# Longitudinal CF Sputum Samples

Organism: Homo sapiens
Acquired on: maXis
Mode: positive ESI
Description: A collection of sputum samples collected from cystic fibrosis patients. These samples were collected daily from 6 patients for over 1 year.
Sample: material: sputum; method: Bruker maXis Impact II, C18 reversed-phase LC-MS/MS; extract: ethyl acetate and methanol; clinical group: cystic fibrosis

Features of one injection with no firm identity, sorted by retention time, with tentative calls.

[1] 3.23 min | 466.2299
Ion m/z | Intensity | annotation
110.0696 | 0.32 | C5H8N3+
116.0691 | 0.22 | C5H10NO2+
120.0790 | 1.00 | C8H10N+
129.0634 | 0.31 | 
129.1004 | 0.22 | 
136.0749 | 0.66 | C8H10NO+
157.0614 | 0.40 | C9H7N3+•
159.1100 | 0.24 | 
174.0829 | 0.46 | 
197.1295 | 0.18 | 
201.1202 | 0.23 | 
202.0829 | 0.29 | 
214.0947 | 0.24 | C12H12N3O+
244.1279 | 0.26 | C10H18N3O4+
265.1514 | 0.32 | 
287.1031 | 0.17 | 
313.1289 | 0.21 | C18H19NO4+•
349.1457 | 0.27 | 
Result: Likely formula C21H31N5O7 ([M+H]+, ion C21H32N5O7+). A better scan would help confirm this.
Chance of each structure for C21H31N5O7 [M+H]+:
  CC(C)C(NC(=O)C(Cc1ccccc1)NC(=O)C(CO)NC(=O)C(N)CC(N)=O)C(=O)O (in silico), p=0.11
  something else, p=0.89

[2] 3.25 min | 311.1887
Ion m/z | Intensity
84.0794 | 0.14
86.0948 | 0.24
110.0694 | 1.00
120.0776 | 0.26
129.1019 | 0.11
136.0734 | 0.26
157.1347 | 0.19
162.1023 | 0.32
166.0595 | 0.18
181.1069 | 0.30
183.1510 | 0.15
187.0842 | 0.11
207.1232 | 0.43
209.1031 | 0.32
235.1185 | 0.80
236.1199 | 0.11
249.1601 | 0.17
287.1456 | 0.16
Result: Small ions: 86.0948 C5H12N+, 84.0794 C5H10N+. Often a marker: 86.0948 (leucine or isoleucine immonium); isomers are possible.

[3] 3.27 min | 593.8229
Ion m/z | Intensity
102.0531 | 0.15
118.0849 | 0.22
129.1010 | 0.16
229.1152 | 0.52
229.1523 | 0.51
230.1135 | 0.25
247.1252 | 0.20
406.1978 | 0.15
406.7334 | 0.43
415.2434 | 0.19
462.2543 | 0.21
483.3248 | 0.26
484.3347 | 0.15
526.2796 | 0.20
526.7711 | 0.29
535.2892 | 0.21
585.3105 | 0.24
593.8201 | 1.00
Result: Small ions: 118.0849 C5H12NO2+, 102.0531 C4H8NO2+.

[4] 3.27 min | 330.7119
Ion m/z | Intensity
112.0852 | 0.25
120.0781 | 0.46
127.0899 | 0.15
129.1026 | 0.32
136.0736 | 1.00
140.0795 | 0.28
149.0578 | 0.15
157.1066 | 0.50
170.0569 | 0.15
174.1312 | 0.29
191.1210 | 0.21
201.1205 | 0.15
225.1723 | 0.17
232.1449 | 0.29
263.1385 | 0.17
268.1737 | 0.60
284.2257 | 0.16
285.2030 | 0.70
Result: Small ions: 129.1026 C6H13N2O+.

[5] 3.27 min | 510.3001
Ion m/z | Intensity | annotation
110.0704 | 0.84 | C5H8N3+
120.0788 | 0.10 | C8H10N+
136.0730 | 0.09 | 
178.1331 | 0.25 | C10H16N3+
197.1269 | 0.14 | C10H17N2O2+
206.1296 | 0.13 | C13H18O2+•
215.1347 | 0.10 | 
223.1542 | 1.00 | 
224.1585 | 0.13 | 
226.1152 | 0.09 | 
242.1464 | 0.16 | C9H18N6O2+•
251.1482 | 0.73 | 
252.1506 | 0.17 | 
283.1382 | 0.10 | C12H19N4O4+
344.1714 | 0.13 | C19H24N2O4+•
361.1961 | 0.29 | 
362.1914 | 0.09 | 
510.2990 | 0.19 | C23H40N7O6+ (precursor)
Result: Likely formula C23H39N7O6 ([M+H]+, ion C23H40N7O6+).

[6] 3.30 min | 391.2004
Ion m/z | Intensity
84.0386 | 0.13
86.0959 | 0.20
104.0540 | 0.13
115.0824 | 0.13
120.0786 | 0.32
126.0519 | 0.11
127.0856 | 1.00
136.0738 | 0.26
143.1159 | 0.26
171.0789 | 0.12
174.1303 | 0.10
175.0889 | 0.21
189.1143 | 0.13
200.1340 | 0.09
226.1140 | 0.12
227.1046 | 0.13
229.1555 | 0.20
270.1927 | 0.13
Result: Small ions: 86.0959 C5H12N+. Often a marker: 86.0959 (leucine or isoleucine immonium); isomers are possible.

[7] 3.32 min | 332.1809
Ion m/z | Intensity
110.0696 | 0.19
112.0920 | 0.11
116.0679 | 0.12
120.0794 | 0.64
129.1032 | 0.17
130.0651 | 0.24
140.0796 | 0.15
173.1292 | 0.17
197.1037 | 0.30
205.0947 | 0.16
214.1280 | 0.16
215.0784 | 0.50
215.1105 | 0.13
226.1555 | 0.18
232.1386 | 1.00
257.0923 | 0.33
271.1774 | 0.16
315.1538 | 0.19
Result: Neutral losses: NH3 to 315.1538, C8H13NO5 to 129.1032. Small ions: 130.0651 C9H8N+, 120.0794 C8H10N+. Often a marker: 130.0651 (indole methylene), 120.0794 (phenylalanine immonium); isomers are possible.

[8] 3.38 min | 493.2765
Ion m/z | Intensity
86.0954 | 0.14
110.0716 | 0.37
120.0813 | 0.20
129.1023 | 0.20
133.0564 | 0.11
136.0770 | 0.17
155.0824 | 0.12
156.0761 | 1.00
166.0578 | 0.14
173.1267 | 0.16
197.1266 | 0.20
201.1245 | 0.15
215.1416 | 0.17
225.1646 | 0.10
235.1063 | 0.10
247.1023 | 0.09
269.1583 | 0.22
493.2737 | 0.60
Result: Small ions: 129.1023 C6H13N2O+, 86.0954 C5H12N+.

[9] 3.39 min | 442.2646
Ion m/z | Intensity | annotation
86.0957 | 0.33 | C5H12N+
110.0702 | 0.44 | C5H8N3+
116.0699 | 0.15 | C5H10NO2+
129.1008 | 0.20 | C6H13N2O+
136.0746 | 0.22 | C8H10NO+
167.1145 | 0.24 | C7H13N5+•
183.1138 | 0.15 | 
183.1529 | 0.15 | 
186.0981 | 0.17 | C6H12N5O2+
187.1066 | 0.27 | C8H15N2O3+
195.1146 | 0.16 | C15H15+
200.1412 | 0.14 | C14H18N+
201.1254 | 0.51 | C14H17O+
215.1002 | 0.24 | C9H15N2O4+
215.1386 | 1.00 | C10H19N2O3+
216.1441 | 0.14 | 
229.1549 | 0.22 | C11H21N2O3+
231.1117 | 0.15 | C13H15N2O2+
Result: Ion formula probably C20H36N5O6+. A better scan would help confirm this.

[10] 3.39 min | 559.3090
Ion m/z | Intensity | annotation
86.0944 | 0.06 | 
101.0713 | 0.13 | C4H9N2O+
129.1017 | 0.11 | C6H13N2O+
136.0755 | 0.09 | C8H10NO+
187.1061 | 0.06 | C8H15N2O3+
197.1298 | 0.15 | C15H17+
200.1400 | 0.11 | 
201.1227 | 1.00 | C9H17N2O3+
202.1241 | 0.11 | 
214.1549 | 0.15 | 
229.1186 | 0.43 | C11H13N6+
229.1520 | 0.09 | 
230.1233 | 0.08 | 
242.1490 | 0.07 | C11H20N3O3+
243.1367 | 0.07 | C16H19O2+
246.1455 | 0.06 | 
313.1865 | 0.18 | 
357.1801 | 0.24 | 
Result: Likely formula C24H42N6O9 ([M+H]+, ion C24H43N6O9+).

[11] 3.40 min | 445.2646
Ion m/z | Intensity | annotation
84.0794 | 0.16 | C5H10N+
86.0950 | 0.59 | C5H12N+
102.0533 | 0.22 | C4H8NO2+
116.0703 | 0.16 | C5H10NO2+
129.1001 | 0.65 | 
136.0731 | 0.34 | 
173.1262 | 0.16 | C8H17N2O2+
184.0674 | 0.26 | 
187.1044 | 0.39 | 
201.0880 | 0.15 | C11H11N3O+•
201.1228 | 1.00 | C9H17N2O3+
202.0806 | 0.28 | C7H12N3O4+
215.0996 | 0.24 | C9H15N2O4+
215.1361 | 0.42 | C10H19N2O3+
229.1529 | 0.26 | C11H21N2O3+
231.1656 | 0.21 | 
269.1570 | 0.16 | C11H25O7+
428.1517 | 0.19 | 
Result: Likely formula C20H36N4O7 ([M+H]+, ion C20H37N4O7+). A better scan would help confirm this.

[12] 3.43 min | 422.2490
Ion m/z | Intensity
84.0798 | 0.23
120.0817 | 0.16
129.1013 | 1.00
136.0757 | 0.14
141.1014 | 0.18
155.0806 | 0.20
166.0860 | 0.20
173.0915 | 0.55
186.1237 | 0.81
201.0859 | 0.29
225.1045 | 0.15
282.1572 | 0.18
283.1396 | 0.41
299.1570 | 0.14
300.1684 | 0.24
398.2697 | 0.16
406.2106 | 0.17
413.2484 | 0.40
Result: Small ions: 136.0757 C8H10NO+, 84.0798 C5H10N+. Often a marker: 84.0798 (lysine or pipecolate immonium); isomers are possible.

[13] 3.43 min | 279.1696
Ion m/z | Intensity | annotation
93.0709 | 0.05 | 
102.0421 | 0.04 | 
103.0541 | 0.25 | C8H7+
110.0674 | 0.06 | 
113.1144 | 0.04 | 
117.0575 | 0.05 | 
119.0860 | 0.07 | C9H11+
120.0800 | 1.00 | C8H10N+
121.0837 | 0.22 | 
122.0848 | 0.04 | 
127.0906 | 0.05 | 
128.0579 | 0.05 | 
132.0808 | 0.05 | C9H10N+
180.0777 | 0.05 | 
180.1585 | 0.04 | 
233.0540 | 0.04 | 
234.1145 | 0.04 | 
260.1465 | 0.04 | 
Result: [M+H]+ of C15H22N2O3; a weak lead is 2-[[(2S)-2-amino-3-phenylpropanoyl]amino]hexanoic acid, CCCCC(NC(=O)C(N)Cc1ccccc1)C(=O)O or something close to it. Likely class: Carboxylic acids and derivatives.

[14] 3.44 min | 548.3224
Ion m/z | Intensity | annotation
129.1026 | 0.25 | 
132.0988 | 0.29 | 
136.0748 | 0.22 | 
173.0915 | 0.33 | 
187.1051 | 0.24 | 
197.1259 | 0.25 | 
199.1776 | 0.37 | 
201.0852 | 0.31 | 
201.1257 | 0.26 | C14H17O+
215.1413 | 0.73 | C15H19O+
216.1380 | 0.23 | C14H18NO+
227.1766 | 0.33 | C17H23+
229.1192 | 0.24 | C15H17O2+
243.1355 | 0.28 | C16H19O2+
266.1125 | 0.28 | 
302.1317 | 1.00 | C14H22O7+•
387.2250 | 0.22 | C19H33NO7+•
415.2132 | 0.41 | C21H35O6S+
Result: Ion formula probably C27H50NO8S+. The call may need more than this one scan.

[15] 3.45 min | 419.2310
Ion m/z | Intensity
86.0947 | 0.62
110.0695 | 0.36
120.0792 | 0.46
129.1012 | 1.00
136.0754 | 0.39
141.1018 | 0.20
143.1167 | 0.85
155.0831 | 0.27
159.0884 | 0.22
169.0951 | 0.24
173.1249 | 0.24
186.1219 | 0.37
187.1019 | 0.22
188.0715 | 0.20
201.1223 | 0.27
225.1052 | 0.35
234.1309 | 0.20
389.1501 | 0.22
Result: Small ions: 136.0754 C8H10NO+, 86.0947 C5H12N+. Often a marker: 136.0754 (tyrosine immonium), 86.0947 (leucine or isoleucine immonium); isomers are possible.

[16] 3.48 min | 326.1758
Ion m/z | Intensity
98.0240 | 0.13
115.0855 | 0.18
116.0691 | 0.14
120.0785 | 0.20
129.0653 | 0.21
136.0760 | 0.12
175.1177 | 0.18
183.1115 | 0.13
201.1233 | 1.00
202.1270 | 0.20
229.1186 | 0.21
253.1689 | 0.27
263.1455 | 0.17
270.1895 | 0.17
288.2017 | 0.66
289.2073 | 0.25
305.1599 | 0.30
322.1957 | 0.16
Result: Small ions: 116.0691 C5H10NO2+, 115.0855 C5H11N2O+, 98.0240 C4H4NO2+.

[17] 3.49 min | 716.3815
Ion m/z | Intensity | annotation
185.0923 | 0.37 | C8H13N2O3+
279.1311 | 0.57 | C14H19N2O4+
280.1642 | 0.70 | C14H22N3O3+
298.1743 | 0.69 | 
365.1443 | 0.47 | 
383.1557 | 0.59 | 
401.1671 | 0.28 | C16H25N4O8+
411.2589 | 0.31 | 
468.2482 | 0.24 | 
478.2303 | 0.46 | C15H36N5O12+
486.2579 | 0.41 | 
496.2392 | 0.91 | 
497.2432 | 0.33 | 
500.3068 | 1.00 | 
514.2521 | 0.78 | 
609.3227 | 0.34 | C28H45N6O9+
627.3314 | 0.69 | C28H47N6O10+ (C3H7NO2 lost)
716.3832 | 0.41 | C31H54N7O12+ (precursor)
Result: Likely formula C31H53N7O12 ([M+H]+, ion C31H54N7O12+).

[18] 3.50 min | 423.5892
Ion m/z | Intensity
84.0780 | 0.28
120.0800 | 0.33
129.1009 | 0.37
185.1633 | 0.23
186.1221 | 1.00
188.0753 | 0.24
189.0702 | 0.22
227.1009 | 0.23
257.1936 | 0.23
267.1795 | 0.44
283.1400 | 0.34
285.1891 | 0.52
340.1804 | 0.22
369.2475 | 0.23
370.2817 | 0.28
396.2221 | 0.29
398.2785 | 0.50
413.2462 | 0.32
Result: Small ions: 120.0800 C8H10N+. Often a marker: 120.0800 (phenylalanine immonium); isomers are possible.

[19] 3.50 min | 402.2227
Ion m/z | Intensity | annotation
110.0720 | 0.14 | 
120.0817 | 0.24 | 
136.0745 | 0.21 | C8H10NO+
157.1325 | 0.12 | C8H17N2O+
173.1262 | 1.00 | C8H17N2O2+
174.1330 | 0.13 | 
185.1034 | 0.22 | 
185.1274 | 0.30 | C9H17N2O2+
201.1232 | 0.12 | C9H17N2O3+
203.1048 | 0.14 | C13H15O2+
215.1359 | 0.14 | 
217.1576 | 0.12 | C15H21O+
237.1363 | 0.24 | C16H17N2+
254.1586 | 0.37 | C10H24NO6+
255.1606 | 0.11 | 
302.1658 | 0.23 | 
350.1729 | 0.12 | 
367.1334 | 0.10 | 
Result: Ion formula probably C18H32N3O7+. A better scan would help confirm this.

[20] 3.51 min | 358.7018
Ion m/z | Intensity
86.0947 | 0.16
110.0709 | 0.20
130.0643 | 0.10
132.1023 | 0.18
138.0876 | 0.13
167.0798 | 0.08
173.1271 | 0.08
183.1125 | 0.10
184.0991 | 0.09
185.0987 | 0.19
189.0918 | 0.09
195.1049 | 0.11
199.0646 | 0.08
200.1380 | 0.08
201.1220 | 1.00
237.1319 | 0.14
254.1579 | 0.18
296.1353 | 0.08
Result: Small ions: 130.0643 C9H8N+, 86.0947 C5H12N+. Often a marker: 86.0947 (leucine or isoleucine immonium); isomers are possible.

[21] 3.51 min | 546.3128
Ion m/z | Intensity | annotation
86.0968 | 0.08 | C5H12N+
102.0541 | 0.11 | C4H8NO2+
120.0783 | 0.14 | 
132.1007 | 0.09 | C6H14NO2+
136.0748 | 0.39 | C8H10NO+
145.0961 | 0.75 | C6H13N2O2+
159.0900 | 0.08 | C10H11N2+
173.0913 | 1.00 | C7H13N2O3+
173.1268 | 0.11 | C8H17N2O2+
188.0701 | 0.10 | C11H10NO2+
197.1271 | 0.24 | C10H17N2O2+
201.0849 | 0.12 | C8H13N2O4+
201.1218 | 0.15 | C9H17N2O3+
215.1379 | 0.28 | C10H19N2O3+
243.1320 | 0.10 | C11H19N2O4+
245.1851 | 0.10 | C12H25N2O3+
302.1343 | 0.67 | 
303.1353 | 0.14 | 
Result: Ion formula probably C24H44N5O9+.

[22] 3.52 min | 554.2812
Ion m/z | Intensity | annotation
110.0710 | 0.19 | C5H8N3+
116.0691 | 0.14 | C5H10NO2+
120.0798 | 0.19 | C8H10N+
161.0902 | 0.14 | C6H13N2O3+
166.0861 | 0.24 | C9H12NO2+
171.0765 | 0.15 | C7H11N2O3+
173.1272 | 1.00 | C8H17N2O2+
174.1313 | 0.16 | 
189.0863 | 0.32 | C7H13N2O4+
201.1211 | 0.40 | C9H17N2O3+
213.1247 | 0.11 | 
229.1561 | 0.15 | C16H21O+
267.1290 | 0.18 | C8H19N4O6+
270.1456 | 0.16 | 
279.1341 | 0.19 | 
312.1564 | 0.11 | C19H22NO3+
318.1410 | 0.15 | 
336.1546 | 0.15 | 
Result: Likely formula C25H39N5O9 ([M+H]+, ion C25H40N5O9+).
Chance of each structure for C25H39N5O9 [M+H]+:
  CC(C)CC(NC(=O)C(N)CO)C(=O)NC(CO)C(=O)NC(C(=O)NC(Cc1ccccc1)C(=O)O)C(C)O (in silico), p=0.07
  CCC(C)C(NC(=O)C(N)CO)C(=O)NC(CO)C(=O)NC(C(=O)NC(Cc1ccccc1)C(=O)O)C(C)O (in silico), p=0.04
  something else, p=0.89

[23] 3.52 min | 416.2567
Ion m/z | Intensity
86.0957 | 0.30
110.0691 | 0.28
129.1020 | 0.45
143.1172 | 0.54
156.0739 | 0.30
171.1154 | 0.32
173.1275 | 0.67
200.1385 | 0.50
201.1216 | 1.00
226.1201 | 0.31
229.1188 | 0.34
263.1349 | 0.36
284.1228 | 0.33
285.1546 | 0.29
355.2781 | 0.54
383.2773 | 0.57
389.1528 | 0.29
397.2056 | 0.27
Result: Small ions: 171.1154 C13H15+, 129.1020 C6H13N2O+, 86.0957 C5H12N+. Often a marker: 86.0957 (leucine or isoleucine immonium); isomers are possible.

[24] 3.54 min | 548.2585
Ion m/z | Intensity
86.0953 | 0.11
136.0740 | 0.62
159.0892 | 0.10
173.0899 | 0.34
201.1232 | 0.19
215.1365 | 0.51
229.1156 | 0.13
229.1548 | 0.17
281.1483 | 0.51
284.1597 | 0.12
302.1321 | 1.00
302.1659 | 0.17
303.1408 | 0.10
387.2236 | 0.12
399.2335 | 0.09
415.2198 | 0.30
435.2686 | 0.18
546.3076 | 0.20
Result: Small ions: 86.0953 C5H12N+.

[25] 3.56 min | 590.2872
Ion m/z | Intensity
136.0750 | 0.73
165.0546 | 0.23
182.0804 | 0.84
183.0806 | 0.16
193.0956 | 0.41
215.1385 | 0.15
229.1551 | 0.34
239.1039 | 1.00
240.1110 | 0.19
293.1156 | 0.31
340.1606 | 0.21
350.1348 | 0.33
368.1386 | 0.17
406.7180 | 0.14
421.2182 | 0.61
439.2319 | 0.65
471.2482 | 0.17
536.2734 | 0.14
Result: Unassigned.
